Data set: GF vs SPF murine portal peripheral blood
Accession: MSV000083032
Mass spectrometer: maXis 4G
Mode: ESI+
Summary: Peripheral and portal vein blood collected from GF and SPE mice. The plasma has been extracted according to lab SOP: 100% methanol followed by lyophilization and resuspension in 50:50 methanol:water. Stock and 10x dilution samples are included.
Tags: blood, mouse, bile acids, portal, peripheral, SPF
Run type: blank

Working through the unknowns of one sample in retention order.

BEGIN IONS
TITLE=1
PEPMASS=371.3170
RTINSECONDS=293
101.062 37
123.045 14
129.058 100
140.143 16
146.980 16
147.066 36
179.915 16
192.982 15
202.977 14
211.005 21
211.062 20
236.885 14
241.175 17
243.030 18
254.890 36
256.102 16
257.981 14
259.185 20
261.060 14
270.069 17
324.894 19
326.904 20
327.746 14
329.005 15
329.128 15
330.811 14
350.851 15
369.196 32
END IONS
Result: The ion is C22H43O4+. This scan alone may not settle the call. Some main peaks are unassigned, so the spectrum may be mixed.

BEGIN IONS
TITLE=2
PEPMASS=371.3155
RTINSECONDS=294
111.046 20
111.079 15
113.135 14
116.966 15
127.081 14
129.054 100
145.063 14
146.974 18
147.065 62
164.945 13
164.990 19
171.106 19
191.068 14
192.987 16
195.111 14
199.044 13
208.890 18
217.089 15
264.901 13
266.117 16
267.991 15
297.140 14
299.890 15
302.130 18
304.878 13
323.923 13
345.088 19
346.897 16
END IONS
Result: Best ion formula, uncertain: C22H43O4+. Some main peaks are unassigned, so the spectrum may be mixed.

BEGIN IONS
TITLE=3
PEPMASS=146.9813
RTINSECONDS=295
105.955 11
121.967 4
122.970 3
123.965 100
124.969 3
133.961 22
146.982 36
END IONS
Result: Reads as inorganic or metal-containing ion.

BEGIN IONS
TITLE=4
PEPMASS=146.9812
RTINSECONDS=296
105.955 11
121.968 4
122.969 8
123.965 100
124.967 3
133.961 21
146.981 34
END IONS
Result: Reads as inorganic or metal-containing ion.

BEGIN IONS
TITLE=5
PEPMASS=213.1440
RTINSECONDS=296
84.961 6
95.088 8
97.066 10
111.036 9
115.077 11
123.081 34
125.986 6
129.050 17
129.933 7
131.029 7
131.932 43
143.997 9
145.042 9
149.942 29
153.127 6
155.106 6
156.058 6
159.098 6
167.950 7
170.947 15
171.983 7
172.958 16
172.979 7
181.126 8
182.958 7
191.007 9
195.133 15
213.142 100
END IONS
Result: Formula: undetermined. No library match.

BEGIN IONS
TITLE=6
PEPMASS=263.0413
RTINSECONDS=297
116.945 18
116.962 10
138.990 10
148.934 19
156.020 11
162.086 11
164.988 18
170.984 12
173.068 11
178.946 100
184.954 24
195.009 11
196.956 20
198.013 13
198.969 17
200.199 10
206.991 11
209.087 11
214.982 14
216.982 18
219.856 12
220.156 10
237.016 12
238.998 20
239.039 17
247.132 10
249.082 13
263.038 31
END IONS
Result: Reads as inorganic or metal-containing ion.

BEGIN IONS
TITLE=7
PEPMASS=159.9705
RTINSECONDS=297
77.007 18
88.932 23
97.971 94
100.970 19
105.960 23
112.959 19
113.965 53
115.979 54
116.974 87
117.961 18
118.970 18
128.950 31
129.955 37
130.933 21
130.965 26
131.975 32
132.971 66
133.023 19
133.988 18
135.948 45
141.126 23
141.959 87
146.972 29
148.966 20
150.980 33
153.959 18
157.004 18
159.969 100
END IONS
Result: Reads as inorganic or metal-containing ion.

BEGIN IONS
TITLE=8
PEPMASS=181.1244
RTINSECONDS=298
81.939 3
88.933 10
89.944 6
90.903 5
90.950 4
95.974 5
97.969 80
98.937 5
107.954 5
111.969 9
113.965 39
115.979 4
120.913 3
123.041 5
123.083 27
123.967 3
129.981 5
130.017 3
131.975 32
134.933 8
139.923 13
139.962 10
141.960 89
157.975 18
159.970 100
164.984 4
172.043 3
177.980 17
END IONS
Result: Reads as inorganic or metal-containing ion.

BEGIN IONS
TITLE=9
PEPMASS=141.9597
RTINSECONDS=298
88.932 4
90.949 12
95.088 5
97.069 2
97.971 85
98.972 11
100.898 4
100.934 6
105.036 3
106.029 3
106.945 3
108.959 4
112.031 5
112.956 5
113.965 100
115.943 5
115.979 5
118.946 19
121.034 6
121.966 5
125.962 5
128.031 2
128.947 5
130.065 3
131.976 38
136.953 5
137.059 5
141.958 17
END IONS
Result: Reads as inorganic or metal-containing ion.

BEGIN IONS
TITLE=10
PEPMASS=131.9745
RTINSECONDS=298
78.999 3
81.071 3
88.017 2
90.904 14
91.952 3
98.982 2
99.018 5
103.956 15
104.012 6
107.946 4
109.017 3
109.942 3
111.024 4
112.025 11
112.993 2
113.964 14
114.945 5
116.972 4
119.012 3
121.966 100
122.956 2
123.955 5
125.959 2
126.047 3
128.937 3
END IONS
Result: Reads as inorganic or metal-containing ion.

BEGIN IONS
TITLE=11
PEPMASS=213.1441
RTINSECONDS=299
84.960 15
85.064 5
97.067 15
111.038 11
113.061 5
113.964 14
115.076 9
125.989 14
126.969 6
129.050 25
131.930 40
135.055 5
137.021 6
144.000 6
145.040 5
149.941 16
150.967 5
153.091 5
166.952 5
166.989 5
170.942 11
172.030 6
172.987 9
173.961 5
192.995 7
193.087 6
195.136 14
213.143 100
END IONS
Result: Losses from the precursor: H2O to 195.136. Formula: undetermined. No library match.

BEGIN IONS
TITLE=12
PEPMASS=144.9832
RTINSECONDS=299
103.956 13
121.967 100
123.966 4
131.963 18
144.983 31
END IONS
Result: Probably not a sample metabolite as such: chromium adduct ion, CrC2H7NO3+. This scan alone may not settle the call.

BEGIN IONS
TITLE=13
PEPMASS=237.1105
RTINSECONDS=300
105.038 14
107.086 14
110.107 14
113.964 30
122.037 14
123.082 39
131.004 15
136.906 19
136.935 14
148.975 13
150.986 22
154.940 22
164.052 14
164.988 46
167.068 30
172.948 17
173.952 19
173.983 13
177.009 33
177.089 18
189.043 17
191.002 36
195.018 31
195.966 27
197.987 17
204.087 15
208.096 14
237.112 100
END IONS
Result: Formula: undetermined. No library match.

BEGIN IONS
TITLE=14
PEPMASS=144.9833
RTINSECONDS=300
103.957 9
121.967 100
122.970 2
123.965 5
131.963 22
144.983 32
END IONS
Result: Probably not a sample metabolite as such: chromium adduct ion, CrC2H7NO3+. This scan alone may not settle the call.

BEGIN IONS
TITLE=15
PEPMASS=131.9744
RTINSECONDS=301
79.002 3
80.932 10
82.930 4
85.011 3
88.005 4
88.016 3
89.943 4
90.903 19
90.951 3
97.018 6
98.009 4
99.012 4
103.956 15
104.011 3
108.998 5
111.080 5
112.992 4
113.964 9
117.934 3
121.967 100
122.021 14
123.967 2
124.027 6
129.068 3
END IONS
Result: Reads as inorganic or metal-containing ion.

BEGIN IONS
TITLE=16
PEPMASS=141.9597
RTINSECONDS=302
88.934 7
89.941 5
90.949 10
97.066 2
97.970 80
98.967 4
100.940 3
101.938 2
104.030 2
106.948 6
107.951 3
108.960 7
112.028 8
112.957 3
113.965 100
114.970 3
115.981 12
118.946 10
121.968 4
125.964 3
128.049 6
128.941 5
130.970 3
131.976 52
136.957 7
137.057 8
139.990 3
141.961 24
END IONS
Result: Reads as inorganic or metal-containing ion.

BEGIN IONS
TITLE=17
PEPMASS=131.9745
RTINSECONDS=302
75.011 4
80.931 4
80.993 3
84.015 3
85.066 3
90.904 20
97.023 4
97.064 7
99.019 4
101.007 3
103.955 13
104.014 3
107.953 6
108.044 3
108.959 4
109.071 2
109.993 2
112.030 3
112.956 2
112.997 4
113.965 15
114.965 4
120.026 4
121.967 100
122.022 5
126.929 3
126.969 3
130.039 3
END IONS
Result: Reads as inorganic or metal-containing ion.

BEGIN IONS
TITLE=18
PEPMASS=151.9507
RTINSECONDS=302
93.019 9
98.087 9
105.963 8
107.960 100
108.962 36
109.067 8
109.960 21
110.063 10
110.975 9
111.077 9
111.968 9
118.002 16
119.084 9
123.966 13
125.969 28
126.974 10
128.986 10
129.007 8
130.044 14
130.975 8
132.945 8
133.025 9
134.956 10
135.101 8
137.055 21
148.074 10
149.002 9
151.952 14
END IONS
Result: Formula: undetermined. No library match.

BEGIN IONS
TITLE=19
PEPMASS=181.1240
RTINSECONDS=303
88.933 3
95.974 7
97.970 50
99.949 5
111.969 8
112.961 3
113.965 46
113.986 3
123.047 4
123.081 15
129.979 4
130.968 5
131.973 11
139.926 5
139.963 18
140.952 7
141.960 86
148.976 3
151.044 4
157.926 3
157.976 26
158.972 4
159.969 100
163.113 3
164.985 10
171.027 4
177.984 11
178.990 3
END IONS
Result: Reads as inorganic or metal-containing ion.
